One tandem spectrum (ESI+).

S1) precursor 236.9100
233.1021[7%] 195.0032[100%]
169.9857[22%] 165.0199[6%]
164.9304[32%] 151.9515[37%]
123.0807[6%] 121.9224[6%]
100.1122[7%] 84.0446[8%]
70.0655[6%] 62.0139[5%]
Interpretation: No formula scored well. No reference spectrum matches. It comes off at 0.2 min.

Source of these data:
Organism or sample type: Mus musculus
MS platform: Q Exactive
Preparation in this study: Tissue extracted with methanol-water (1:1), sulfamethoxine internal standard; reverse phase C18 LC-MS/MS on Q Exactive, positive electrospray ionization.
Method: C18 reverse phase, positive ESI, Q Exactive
Material: vagina
Extract: methanol-water (1:1)
Sex: female
Dataset: ABX 3D Mouse Plates 17-21
Accession: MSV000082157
